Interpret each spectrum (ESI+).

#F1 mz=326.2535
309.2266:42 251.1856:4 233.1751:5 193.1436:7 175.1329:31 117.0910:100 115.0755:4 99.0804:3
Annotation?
[M+NH4]+ of C15H32O6; a weak lead is PPG (5), CC(O)COC(C)COC(C)COC(C)COC(C)CO or something close to it. (p = 0.57). Elutes at 7.7 min.
Ranked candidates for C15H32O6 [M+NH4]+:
- PPG (5), CC(O)COC(C)COC(C)COC(C)COC(C)CO, p=0.33
- OCCCOCCCOCCCOCCCOCCCO, p=0.22
- CC(O)COCC(C)OCC(C)OCC(C)OCC(C)O (in silico), p=0.06
- CC(O)COC(C)COCC(C)OCC(C)OCC(C)O, p=0.04
- CC(O)COCC(C)OC(C)COCC(C)OC(C)CO, p=0.03
- something else, p=0.32
Peak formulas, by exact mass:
- 309.2266 C15H33O6+ loss of NH3
- 233.1751 C12H25O4+ loss of C3H11NO2
- 193.1436 C9H21O4+
- 175.1329 C9H19O3+
- 117.0910 C6H13O2+

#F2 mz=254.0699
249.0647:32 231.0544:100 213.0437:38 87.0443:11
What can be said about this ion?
Reads as metal adduct ion. (p = 0.73). Elutes at 7.5 min.

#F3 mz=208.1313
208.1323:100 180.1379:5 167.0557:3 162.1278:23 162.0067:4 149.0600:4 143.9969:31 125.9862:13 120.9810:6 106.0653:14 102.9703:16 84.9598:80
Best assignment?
Ion formula C10H19NNaO2+; adduct and structure open. This ion alone may not settle the call. Elutes at 7.7 min.

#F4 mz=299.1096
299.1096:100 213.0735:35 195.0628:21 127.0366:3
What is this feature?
[M+Na]+ of C12H20O7, probably 3R-[3R-(3R-Hydroxybutyryloxy)-butyryloxy)buteric acid, CC(O)CC(=O)OC(C)CC(=O)OC(C)CC(=O)O. (p = 0.71). Elutes at 7.8 min.
Ranked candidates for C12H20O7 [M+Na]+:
- 3R-[3R-(3R-Hydroxybutyryloxy)-butyryloxy)buteric acid, CC(O)CC(=O)OC(C)CC(=O)OC(C)CC(=O)O, p=0.71
- something else, p=0.29
Peak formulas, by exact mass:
- 299.1096 precursor
- 213.0735 C8H14NaO5+ loss of C4H6O2
- 195.0628 C8H12NaO4+
- 127.0366 C4H8NaO3+

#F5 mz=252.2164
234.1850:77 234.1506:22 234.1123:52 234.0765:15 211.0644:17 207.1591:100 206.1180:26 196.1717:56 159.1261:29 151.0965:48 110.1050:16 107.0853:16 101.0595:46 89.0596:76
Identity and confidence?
Ion formula C12H30NO4+; adduct and structure open. A better scan would help confirm this. Elutes at 7.9 min.

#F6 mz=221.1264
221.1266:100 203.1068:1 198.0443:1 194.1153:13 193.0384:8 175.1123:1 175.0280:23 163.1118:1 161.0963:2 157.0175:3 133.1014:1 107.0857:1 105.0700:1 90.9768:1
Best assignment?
Ion formula C10H18N2NaO2+; adduct and structure open. This ion alone may not settle the call. Elutes at 7.5 min.

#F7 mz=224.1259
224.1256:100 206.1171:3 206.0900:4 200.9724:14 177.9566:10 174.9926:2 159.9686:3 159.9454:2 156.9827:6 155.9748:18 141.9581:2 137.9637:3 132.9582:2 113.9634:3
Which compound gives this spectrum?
Ion formula C10H19NNaO3+; adduct and structure open. This ion alone may not settle the call. Elutes at 7.7 min.

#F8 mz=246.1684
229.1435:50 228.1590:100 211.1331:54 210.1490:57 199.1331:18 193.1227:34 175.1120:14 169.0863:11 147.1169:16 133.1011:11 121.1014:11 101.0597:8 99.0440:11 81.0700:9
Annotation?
Precursor loses H2O to 228.1590. Low-mass fragments fit 81.0700 C6H9+. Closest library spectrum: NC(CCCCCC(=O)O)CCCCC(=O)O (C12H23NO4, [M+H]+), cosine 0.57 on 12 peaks; too weak to name it. Elutes at 7.5 min.

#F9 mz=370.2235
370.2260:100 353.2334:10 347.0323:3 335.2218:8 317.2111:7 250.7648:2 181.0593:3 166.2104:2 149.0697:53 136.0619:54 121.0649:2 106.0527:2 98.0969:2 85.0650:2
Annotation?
Unknown. Elutes at 7.6 min.

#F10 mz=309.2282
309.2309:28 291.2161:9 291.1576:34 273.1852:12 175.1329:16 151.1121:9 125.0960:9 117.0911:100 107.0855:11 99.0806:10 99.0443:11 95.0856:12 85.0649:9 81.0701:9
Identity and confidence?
Likely formula C15H32O6 ([M+H]+, ion C15H33O6+). A better scan would help confirm this. (p = 0.79). Elutes at 7.8 min.
Ranked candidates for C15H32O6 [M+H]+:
- OCCCOCCCOCCCOCCCOCCCO, p=0.06
- PPG (5), CC(O)COC(C)COC(C)COC(C)COC(C)CO, p=0.05
- something else, p=0.89
Peak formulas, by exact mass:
- 309.2309 precursor
- 291.2161 C15H31O5+ loss of H2O
- 175.1329 C9H19O3+
- 151.1121 C10H15O+
- 125.0960 C8H13O+
- 117.0911 C6H13O2+
- 107.0855 C8H11+
- 99.0806 C6H11O+
- 99.0443 C5H7O2+
- 95.0856 C7H11+
- 85.0649 C5H9O+
- 81.0701 C6H9+

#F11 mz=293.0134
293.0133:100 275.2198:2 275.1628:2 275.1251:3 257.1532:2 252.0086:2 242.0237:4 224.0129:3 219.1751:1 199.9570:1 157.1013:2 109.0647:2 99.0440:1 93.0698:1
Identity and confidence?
Ion formula C9H10N4NaO2S2+; adduct and structure open. This ion alone may not settle the call. Elutes at 7.6 min.

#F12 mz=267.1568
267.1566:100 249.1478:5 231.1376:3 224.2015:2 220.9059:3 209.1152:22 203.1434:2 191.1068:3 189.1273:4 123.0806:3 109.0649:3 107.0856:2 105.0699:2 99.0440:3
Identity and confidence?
Best ion formula, uncertain: C13H24NaO4+. This ion alone may not settle the call. (p = 0.52). Elutes at 7.6 min.
Peak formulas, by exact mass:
- 267.1566 precursor
- 209.1152 C10H18NaO3+ loss of C3H6O
- 189.1273 C13H17O+ loss of H7NaO3
- 123.0806 C8H11O+
- 109.0649 C7H9O+
- 107.0856 C8H11+
- 105.0699 C8H9+
- 99.0440 C5H7O2+

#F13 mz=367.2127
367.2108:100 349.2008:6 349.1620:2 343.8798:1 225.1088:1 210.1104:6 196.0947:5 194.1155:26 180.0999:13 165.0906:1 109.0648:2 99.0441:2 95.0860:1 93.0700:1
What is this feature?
Precursor loses H2O to 349.2008. Ranked ion formulas (unconfirmed): C20H31O6+ (score 0.81, explains 80%); C21H27N4O2+ (score 0.19, explains 80%). Top candidate: [M+H]+ of C20H30O6. Under C20H31O6+: fragments: 349.2008 C20H29O5+, 165.0906 C10H13O2+, 109.0648 C7H9O+, 99.0441 C5H7O2+, 95.0860 C7H11+, 93.0700 C7H9+. Elutes at 7.5 min.

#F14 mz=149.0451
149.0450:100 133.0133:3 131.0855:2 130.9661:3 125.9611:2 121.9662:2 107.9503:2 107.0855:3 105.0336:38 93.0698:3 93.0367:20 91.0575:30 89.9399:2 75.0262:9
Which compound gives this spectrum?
Not annotated. Elutes at 7.6 min.

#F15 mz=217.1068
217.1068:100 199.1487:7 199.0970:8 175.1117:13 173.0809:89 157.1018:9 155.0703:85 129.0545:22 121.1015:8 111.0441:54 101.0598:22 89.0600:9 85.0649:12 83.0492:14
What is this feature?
[M+H]+ of C10H16O5; a weak lead is Lactone G (AA-DEG), O=C1CCCCC(=O)OCCOCCO1 or something close to it. (p = 0.60). Elutes at 7.7 min.
Ranked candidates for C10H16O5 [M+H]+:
- Lactone G (AA-DEG), O=C1CCCCC(=O)OCCOCCO1, p=0.48
- something else, p=0.52
Peak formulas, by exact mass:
- 217.1068 precursor
- 199.0970 C10H15O4+ loss of H2O
- 173.0809 C8H13O4+ loss of C2H4O
- 155.0703 C8H11O3+ loss of C2H6O2
- 129.0545 C6H9O3+ loss of C4H8O2
- 121.1015 C9H13+ loss of CH4O5
- 111.0441 C6H7O2+
- 101.0598 C5H9O2+
- 89.0600 C4H9O2+
- 85.0649 C5H9O+
- 83.0492 C5H7O+

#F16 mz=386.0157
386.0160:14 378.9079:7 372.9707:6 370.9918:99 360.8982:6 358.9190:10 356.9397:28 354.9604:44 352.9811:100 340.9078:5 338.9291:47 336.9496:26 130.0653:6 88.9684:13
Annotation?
Reads as inorganic or metal-containing ion. (p = 0.80). Elutes at 7.7 min.

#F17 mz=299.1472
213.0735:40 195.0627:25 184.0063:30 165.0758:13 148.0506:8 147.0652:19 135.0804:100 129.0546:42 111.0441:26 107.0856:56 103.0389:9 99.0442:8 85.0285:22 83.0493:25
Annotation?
Best ion formula, uncertain: C15H23O6+. (p = 0.73). Elutes at 7.7 min.
Peak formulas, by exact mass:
- 165.0758 C6H13O5+
- 147.0652 C6H11O4+
- 135.0804 C9H11O+
- 129.0546 C6H9O3+
- 111.0441 C6H7O2+
- 107.0856 C8H11+
- 103.0389 C4H7O3+
- 99.0442 C5H7O2+
- 85.0285 C4H5O2+
- 83.0493 C5H7O+

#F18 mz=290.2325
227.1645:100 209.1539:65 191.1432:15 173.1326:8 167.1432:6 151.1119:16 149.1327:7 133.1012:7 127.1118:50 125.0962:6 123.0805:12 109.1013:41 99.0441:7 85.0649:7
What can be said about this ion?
Likely formula C15H28O4 ([M+NH4]+, ion C15H32NO4+). (p = 0.84). Elutes at 7.5 min.
Peak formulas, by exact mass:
- 227.1645 C13H23O3+ loss of C2H9NO
- 209.1539 C13H21O2+ loss of C2H11NO2
- 191.1432 C13H19O+ loss of C2H13NO3
- 173.1326 C13H17+
- 151.1119 C10H15O+
- 149.1327 C11H17+
- 133.1012 C10H13+
- 127.1118 C8H15O+
- 125.0962 C8H13O+
- 123.0805 C8H11O+
- 109.1013 C8H13+
- 99.0441 C5H7O2+
- 85.0649 C5H9O+

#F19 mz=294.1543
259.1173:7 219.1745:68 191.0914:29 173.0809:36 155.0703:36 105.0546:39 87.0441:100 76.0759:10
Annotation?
Tentatively 3R-[3R-(3R-Hydroxybutyryloxy)-butyryloxy)buteric acid, CC(O)CC(=O)OC(C)CC(=O)OC(C)CC(=O)O (C12H20O7, [M+NH4]+). (p = 0.56). Elutes at 7.8 min.
Ranked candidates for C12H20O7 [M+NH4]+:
- 3R-[3R-(3R-Hydroxybutyryloxy)-butyryloxy)buteric acid, CC(O)CC(=O)OC(C)CC(=O)OC(C)CC(=O)O, p=0.56
- something else, p=0.44
Peak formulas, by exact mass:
- 259.1173 C12H19O6+ loss of H2O + NH3
- 191.0914 C8H15O5+
- 173.0809 C8H13O4+
- 155.0703 C8H11O3+
- 105.0546 C4H9O3+
- 87.0441 C4H7O2+

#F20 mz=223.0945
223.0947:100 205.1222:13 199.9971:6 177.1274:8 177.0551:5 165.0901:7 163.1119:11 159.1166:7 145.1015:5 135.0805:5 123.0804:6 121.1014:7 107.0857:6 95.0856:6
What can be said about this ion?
Best ion formula, uncertain: C10H16NaO4+. (p = 0.59). Elutes at 7.9 min.
Peak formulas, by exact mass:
- 223.0947 precursor
- 165.0901 C10H13O2+ loss of H3NaO2
- 135.0805 C9H11O+ loss of CH5NaO3
- 123.0804 C8H11O+
- 121.1014 C9H13+
- 107.0857 C8H11+
- 95.0856 C7H11+

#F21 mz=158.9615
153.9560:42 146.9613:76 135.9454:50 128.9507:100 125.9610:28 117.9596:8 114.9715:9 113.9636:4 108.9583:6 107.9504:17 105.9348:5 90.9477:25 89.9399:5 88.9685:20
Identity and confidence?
Reads as inorganic or metal-containing ion. (p = 0.80). Elutes at 7.7 min.

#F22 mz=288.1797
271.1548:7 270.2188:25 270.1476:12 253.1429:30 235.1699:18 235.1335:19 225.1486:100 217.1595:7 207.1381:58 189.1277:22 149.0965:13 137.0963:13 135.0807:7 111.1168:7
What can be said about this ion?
Best ion formula, uncertain: C14H26NO5+. (p = 0.86). Elutes at 7.8 min.
Peak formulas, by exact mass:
- 271.1548 C14H23O5+ loss of NH3
- 270.1476 C14H22O5+•
- 253.1429 C14H21O4+ loss of H2O + NH3
- 235.1335 C14H19O3+ loss of 2 H2O + NH3
- 225.1486 C13H21O3+ loss of CH5NO2
- 207.1381 C13H19O2+ loss of CH7NO3
- 189.1277 C13H17O+ loss of CH9NO4
- 149.0965 C10H13O+
- 137.0963 C9H13O+
- 135.0807 C9H11O+
- 111.1168 C8H15+

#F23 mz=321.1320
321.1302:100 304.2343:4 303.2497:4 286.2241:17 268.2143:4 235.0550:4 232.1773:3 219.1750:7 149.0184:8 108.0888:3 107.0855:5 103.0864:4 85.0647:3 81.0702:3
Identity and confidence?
Best ion formula, uncertain: C15H22NaO6+. This ion alone may not settle the call. Elutes at 7.7 min.

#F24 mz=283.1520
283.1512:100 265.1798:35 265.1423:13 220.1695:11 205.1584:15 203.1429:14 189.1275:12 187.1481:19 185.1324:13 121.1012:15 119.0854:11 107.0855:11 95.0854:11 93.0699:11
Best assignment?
Precursor loses H2O to 265.1423. Low-mass fragments fit 121.1012 C9H13+, 119.0854 C9H11+, 107.0855 C8H11+, 95.0854 C7H11+, 93.0699 C7H9+. Elutes at 7.8 min.

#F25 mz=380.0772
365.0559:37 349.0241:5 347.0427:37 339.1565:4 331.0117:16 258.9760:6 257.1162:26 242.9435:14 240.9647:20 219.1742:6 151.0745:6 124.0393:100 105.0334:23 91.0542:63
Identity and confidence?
Low-mass fragments fit 91.0542 C7H7+. Often a marker: 91.0542 (benzyl or tropylium); isomers are possible. Ranked ion formulas (unconfirmed): C15H19NNaO7S+ (score 0.17, explains 82%). Elutes at 7.7 min.

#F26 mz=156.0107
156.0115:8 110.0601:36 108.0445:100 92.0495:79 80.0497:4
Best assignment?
Tentatively Sulfanilic acid, Nc1ccc(S(=O)(=O)O)cc1 (C6H7NO3S, [M+H-H2O]+). (p = 0.55). Elutes at 7.6 min.
Ranked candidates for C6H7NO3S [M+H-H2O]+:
- Sulfanilic acid, Nc1ccc(S(=O)(=O)O)cc1, p=0.55
- something else, p=0.45
Peak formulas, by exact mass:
- 156.0115 precursor
- 108.0445 C6H6NO+ loss of OS
- 92.0495 C6H6N+ loss of O2S
- 80.0497 C5H6N+ loss of CO2S

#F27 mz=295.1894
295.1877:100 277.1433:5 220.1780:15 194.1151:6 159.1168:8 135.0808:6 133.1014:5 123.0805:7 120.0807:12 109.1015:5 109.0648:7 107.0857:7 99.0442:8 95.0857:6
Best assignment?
Low-mass fragments fit 159.1168 C12H15+, 135.0808 C9H11O+, 133.1014 C10H13+, 120.0807 C8H10N+, 109.1015 C8H13+, 107.0857 C8H11+, 95.0857 C7H11+. Often a marker: 120.0807 (phenylalanine immonium); isomers are possible. Elutes at 7.8 min.

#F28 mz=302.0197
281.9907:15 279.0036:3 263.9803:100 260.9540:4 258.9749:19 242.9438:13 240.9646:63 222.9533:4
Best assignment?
Reads as inorganic or metal-containing ion. (p = 0.80). Elutes at 7.7 min.

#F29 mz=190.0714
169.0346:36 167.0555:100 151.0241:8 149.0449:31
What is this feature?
Reads as siloxane background ion. (p = 0.95). Elutes at 7.7 min.
